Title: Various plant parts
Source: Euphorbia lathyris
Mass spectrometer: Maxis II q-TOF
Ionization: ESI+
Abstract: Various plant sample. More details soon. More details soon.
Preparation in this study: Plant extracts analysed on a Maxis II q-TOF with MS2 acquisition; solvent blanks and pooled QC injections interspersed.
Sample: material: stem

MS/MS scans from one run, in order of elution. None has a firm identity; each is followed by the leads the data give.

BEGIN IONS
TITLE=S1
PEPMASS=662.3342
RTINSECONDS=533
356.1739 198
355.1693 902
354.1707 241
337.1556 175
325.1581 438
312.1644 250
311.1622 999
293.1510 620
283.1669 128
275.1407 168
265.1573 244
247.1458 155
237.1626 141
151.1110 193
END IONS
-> Formula candidates: C31H52NO14+, score 0.11; C38H48NO9+, score 0.10. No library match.

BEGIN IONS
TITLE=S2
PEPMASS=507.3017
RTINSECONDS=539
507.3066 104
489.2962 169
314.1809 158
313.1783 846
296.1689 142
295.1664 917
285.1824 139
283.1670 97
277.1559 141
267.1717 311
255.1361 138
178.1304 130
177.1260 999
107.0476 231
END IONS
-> Formula candidates: C27H43N2O7+, score 0.12. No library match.

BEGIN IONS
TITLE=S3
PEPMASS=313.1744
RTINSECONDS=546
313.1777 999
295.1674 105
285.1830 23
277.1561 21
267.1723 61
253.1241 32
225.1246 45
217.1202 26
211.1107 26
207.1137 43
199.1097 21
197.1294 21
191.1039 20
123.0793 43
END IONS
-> Formula candidates: C15H25N2O5+, score 0.80. Top candidate: [M+H]+ of C15H24N2O5. If C15H25N2O5+: peaks explained: 295.1674 C15H23N2O4+, 285.1830 C14H25N2O4+, 277.1561 C15H21N2O3+, 267.1723 C14H23N2O3+, 225.1246 C11H17N2O3+, 207.1137 C11H15N2O2+, 197.1294 C10H17N2O2+, 191.1039 C7H15N2O4+, 123.0793 C8H11O+. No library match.

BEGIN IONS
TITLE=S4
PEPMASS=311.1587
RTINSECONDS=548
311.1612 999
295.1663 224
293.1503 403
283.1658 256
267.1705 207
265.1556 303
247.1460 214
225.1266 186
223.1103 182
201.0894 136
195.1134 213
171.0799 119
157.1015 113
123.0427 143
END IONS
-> Mass differences fit H2O to 293.1503, CO to 283.1658, CO2 to 267.1705. Formula candidates: C15H23N2O5+, score 0.77; C13H28O6P+, score 0.19. Top candidate: [M+H]+ of C15H22N2O5. If C15H23N2O5+: peaks explained: 293.1503 C15H21N2O4+, 283.1658 C14H23N2O4+, 267.1705 C14H23N2O3+, 265.1556 C14H21N2O3+, 247.1460 C14H19N2O2+, 201.0894 C13H13O2+, 195.1134 C10H15N2O2+, 171.0799 C12H11O+, 157.1015 C12H13+, 123.0427 C7H7O2+. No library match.

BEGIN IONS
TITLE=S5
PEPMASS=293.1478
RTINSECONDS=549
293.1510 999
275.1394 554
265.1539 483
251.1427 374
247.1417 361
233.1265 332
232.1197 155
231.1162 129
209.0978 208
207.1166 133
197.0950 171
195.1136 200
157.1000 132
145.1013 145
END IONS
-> Mass differences fit CO to 265.1539, CH2O2 to 247.1417, C2H4O2 to 233.1265. No confident formula. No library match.

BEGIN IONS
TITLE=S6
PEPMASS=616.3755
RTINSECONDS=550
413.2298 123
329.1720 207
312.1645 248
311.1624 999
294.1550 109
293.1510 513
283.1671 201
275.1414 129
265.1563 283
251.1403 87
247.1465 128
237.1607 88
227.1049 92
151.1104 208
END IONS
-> Formula candidates: C35H55NO6P+, score 0.26. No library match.

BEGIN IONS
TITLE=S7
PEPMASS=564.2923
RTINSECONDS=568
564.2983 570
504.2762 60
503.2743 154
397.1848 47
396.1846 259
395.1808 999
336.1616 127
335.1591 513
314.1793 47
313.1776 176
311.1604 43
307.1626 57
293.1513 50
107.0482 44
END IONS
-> Tentative composition C31H43NNaO7+. This ion alone may not settle the call.
Peak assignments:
- m/z 564.2983 C31H43NNaO7+ precursor
- m/z 503.2743 C30H40NaO5+ loss of CH3NO2
- m/z 335.1591 C20H24NaO3+

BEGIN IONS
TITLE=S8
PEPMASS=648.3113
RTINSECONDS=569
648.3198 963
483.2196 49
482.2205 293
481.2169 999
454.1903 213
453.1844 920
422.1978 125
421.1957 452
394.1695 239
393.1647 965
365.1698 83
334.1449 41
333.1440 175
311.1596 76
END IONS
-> Formula candidates: C26H50NO17+, score 0.08. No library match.

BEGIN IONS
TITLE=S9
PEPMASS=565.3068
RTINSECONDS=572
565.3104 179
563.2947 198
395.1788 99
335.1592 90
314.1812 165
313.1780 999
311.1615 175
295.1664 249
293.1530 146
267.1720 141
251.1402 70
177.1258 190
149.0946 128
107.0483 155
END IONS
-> Formula candidates: C34H46O5P+, score 0.11. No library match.

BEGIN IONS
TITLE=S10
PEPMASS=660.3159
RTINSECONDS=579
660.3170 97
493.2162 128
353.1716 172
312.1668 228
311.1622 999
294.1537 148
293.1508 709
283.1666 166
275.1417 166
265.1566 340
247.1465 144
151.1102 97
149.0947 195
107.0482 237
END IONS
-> C38H46NO9+; most likely C38H42O9 as [M+NH4]+. No structure assigned. This scan alone may not settle the call.
Peak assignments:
- m/z 660.3170 C38H46NO9+ precursor
- m/z 493.2162 C29H33O7+
- m/z 353.1716 C22H25O4+
- m/z 311.1622 C20H23O3+
- m/z 293.1508 C20H21O2+
- m/z 283.1666 C19H23O2+
- m/z 275.1417 C20H19O+
- m/z 265.1566 C19H21O+
- m/z 247.1465 C19H19+
- m/z 151.1102 C10H15O+
- m/z 149.0947 C10H13O+
- m/z 107.0482 C7H7O+

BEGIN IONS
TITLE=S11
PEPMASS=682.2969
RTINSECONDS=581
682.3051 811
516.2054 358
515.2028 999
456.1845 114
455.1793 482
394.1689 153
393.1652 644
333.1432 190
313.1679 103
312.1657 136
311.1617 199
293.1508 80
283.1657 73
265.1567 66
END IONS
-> Tentative composition C38H45NNaO9+. This ion alone may not settle the call.
Peak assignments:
- m/z 682.3051 C38H45NNaO9+ precursor
- m/z 333.1432 C20H22NaO3+
- m/z 312.1657 C12H26NO8+

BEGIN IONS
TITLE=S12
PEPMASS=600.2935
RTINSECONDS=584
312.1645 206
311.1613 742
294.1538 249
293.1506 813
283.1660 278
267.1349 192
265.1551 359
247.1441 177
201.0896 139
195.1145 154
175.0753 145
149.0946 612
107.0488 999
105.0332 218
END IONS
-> Formula candidates: C29H47NO10P+, score 0.16. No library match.

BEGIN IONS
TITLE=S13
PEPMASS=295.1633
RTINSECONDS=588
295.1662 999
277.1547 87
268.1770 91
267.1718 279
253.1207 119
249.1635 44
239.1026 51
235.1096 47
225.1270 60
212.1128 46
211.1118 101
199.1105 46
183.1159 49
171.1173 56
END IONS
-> Mass differences fit H2O to 277.1547, C4H8 to 239.1026. Formula candidates: C15H23N2O4+, score 0.48. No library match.

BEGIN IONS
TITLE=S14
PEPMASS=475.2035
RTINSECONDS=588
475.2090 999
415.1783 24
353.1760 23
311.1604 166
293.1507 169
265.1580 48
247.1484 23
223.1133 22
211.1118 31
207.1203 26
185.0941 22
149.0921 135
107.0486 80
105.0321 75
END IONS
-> Mass differences fit C2H4O2 to 415.1783. No confident formula. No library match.

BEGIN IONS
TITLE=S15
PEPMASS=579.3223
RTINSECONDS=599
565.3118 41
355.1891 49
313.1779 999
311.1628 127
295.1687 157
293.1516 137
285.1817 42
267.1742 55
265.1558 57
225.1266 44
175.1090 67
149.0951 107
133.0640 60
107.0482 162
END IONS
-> Tentative composition C33H48NaO7+. This ion alone may not settle the call.
Peak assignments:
- m/z 565.3118 C32H46NaO7+ loss of CH2
- m/z 175.1090 C10H16NaO+
- m/z 133.0640 C9H9O+

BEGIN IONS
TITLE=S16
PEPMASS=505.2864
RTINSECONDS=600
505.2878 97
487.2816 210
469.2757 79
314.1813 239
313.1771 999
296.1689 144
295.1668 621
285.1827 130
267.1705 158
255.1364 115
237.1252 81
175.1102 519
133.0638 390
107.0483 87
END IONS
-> Formula candidates: C27H41N2O7+, score 0.15. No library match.

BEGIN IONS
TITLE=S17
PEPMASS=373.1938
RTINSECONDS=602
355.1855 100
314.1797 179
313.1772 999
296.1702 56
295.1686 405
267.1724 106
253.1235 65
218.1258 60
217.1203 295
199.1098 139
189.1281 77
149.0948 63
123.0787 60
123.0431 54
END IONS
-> Mass differences fit H2O to 355.1855. Formula candidates: C22H30O3P+, score 0.81. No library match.

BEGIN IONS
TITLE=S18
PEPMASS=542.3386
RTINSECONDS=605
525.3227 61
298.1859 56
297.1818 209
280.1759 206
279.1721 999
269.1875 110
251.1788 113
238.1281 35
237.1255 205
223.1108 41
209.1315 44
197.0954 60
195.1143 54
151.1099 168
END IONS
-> Formula candidates: C28H48NO9+, score 0.10. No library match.

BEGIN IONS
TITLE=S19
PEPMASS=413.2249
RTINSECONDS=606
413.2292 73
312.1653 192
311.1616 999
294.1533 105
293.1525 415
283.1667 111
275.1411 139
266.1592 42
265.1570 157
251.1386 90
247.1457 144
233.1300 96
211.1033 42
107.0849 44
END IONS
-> No confident formula. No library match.

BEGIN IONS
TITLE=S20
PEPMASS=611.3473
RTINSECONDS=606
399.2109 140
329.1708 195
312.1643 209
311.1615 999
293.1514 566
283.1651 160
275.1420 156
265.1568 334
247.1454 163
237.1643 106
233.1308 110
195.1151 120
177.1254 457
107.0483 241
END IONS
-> Tentative composition C35H48NO8+. What was isolated is the M+1 isotope of that ion.

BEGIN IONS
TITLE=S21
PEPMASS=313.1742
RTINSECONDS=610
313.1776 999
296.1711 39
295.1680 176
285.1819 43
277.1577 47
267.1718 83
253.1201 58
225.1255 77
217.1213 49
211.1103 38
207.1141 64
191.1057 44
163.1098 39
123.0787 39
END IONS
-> Formula candidates: C15H25N2O5+, score 0.62. Top candidate: [M+H]+ of C15H24N2O5. If C15H25N2O5+: fragment formulas: 295.1680 C15H23N2O4+, 285.1819 C14H25N2O4+, 267.1718 C14H23N2O3+, 253.1201 C12H17N2O4+, 225.1255 C11H17N2O3+, 217.1213 C14H17O2+, 207.1141 C11H15N2O2+, 191.1057 C12H15O2+, 163.1098 C11H15O+, 123.0787 C8H11O+. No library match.

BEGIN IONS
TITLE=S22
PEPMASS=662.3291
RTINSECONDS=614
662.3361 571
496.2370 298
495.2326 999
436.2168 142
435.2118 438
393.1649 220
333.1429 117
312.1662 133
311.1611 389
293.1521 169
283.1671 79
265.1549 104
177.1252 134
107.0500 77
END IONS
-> Formula candidates: C31H53NO12P+, score 0.09. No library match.

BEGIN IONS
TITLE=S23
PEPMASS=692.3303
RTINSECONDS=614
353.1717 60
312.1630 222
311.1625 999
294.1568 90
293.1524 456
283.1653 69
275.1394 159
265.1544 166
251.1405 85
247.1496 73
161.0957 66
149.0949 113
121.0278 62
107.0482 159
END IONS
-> Formula candidates: C35H50NO13+, score 0.15. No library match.

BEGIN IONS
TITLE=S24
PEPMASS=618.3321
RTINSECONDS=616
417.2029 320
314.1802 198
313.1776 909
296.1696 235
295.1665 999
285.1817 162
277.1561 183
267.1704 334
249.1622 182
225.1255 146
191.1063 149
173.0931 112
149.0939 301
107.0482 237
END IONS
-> Tentative composition C34H49O10+. What was isolated is the M+1 isotope of that ion.

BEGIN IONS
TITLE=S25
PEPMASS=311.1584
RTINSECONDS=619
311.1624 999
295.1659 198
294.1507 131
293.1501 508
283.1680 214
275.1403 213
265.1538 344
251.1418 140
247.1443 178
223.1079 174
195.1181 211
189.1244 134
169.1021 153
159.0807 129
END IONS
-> Mass differences fit CH2O2 to 265.1538, CH2O2 + H2O to 247.1443. Formula candidates: C15H23N2O5+, score 0.62. Top candidate: [M+H]+ of C15H22N2O5. If C15H23N2O5+: peaks explained: 293.1501 C15H21N2O4+, 283.1680 C14H23N2O4+, 275.1403 C15H19N2O3+, 265.1538 C14H21N2O3+, 247.1443 C14H19N2O2+, 223.1079 C11H15N2O3+, 189.1244 C8H17N2O3+, 169.1021 C13H13+, 159.0807 C11H11O+. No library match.

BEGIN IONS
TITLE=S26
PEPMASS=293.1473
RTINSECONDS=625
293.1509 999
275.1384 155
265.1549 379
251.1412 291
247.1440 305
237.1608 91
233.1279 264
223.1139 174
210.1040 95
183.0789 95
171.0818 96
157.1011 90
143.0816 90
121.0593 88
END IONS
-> Mass differences fit H2O to 275.1384, C2H4O2 to 233.1279. Formula candidates: C15H21N2O4+, score 0.37. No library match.

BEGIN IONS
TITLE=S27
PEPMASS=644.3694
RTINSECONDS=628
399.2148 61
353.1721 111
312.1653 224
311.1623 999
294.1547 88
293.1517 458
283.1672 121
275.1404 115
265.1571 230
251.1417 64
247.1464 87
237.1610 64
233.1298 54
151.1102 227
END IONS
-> Formula candidates: C29H60NO10P2+, score 0.13. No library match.

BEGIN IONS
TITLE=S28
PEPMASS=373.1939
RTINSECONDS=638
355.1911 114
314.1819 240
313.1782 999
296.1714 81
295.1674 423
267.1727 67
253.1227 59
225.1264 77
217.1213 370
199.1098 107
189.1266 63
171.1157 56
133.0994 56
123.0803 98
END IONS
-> Formula candidates: C22H30O3P+, score 0.09. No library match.

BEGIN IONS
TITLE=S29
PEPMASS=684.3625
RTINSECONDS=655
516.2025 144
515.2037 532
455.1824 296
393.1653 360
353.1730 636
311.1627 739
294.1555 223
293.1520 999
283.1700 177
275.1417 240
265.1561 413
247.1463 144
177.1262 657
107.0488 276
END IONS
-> No confident formula. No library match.
